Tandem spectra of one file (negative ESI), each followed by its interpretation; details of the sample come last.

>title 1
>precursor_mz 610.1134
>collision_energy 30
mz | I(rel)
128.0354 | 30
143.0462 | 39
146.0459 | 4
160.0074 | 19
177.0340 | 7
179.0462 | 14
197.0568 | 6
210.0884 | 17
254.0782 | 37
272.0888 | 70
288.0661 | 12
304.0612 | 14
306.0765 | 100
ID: Unknown. tR 358 s.

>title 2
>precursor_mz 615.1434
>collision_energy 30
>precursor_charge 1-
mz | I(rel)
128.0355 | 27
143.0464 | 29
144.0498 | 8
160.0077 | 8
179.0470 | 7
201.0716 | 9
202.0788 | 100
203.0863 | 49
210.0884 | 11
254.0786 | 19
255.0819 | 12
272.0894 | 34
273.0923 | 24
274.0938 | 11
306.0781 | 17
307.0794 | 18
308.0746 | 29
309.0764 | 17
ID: Not annotated. tR 358 s.

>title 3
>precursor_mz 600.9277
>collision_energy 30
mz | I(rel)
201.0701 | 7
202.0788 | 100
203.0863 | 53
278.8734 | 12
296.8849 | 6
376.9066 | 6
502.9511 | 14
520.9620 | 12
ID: Precursor loses HPO3 to 520.9620, H3PO4 to 502.9511. tR 357 s.

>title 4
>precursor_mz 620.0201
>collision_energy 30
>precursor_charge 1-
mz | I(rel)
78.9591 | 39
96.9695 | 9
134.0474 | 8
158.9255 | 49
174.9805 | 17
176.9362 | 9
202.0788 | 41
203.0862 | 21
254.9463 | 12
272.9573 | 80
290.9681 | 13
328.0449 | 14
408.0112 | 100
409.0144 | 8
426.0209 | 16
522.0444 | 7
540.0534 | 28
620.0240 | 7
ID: Tentatively Nc1ncnc2c1ncn2C1OC(COP(=O)(O)OP(=O)(O)OCC2OCC(O)=C2O)C(O)C1OP(=O)(O)O or a related isomer (C15H22N5O16P3, [M-H]-). Likely class: Purine nucleotides. Estimated probability 0.50. tR 356 s.
Peak assignments: 620.0240: C15H21N5O16P3- precursor; 540.0534: C15H20N5O13P2-; 522.0444: C15H18N5O12P2-; 254.9463: C5H5O8P2-; 174.9805: C5H4O5P-; 134.0474: C5H4N5-; 96.9695: H2O4P-; 78.9591: O3P-

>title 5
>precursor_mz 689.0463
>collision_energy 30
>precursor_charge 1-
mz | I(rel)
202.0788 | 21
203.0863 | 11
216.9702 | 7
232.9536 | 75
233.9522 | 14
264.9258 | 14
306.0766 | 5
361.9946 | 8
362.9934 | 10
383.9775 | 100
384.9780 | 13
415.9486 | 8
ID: Reads as inorganic or metal-containing ion. Estimated probability 0.65. tR 358 s.

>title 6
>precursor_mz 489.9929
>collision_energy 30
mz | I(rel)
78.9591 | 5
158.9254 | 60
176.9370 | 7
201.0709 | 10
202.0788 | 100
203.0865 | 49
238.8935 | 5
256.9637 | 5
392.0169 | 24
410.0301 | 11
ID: Ion formula C10H15N5O12P3-; adduct and structure open. tR 358 s.

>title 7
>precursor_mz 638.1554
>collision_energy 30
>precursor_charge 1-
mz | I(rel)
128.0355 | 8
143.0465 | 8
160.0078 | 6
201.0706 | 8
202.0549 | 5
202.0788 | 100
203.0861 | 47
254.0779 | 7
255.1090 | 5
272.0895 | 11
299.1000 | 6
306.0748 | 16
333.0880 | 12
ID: Unknown. tR 357 s.

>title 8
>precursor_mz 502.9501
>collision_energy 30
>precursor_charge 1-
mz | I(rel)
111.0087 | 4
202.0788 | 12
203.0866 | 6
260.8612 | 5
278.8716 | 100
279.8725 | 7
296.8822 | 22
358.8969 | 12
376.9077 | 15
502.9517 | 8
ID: Reads as inorganic or metal-containing ion. Estimated probability 0.65. tR 357 s.

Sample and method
MS platform: Thermo Orbitrap Exploris 120
Run type: pooled QC
Sample metadata: material: Tumor cells; chromatography: HILIC; ACQUITY UPLC BEH Amide (150 x 2.1 mm, 1.7 μm)
Title: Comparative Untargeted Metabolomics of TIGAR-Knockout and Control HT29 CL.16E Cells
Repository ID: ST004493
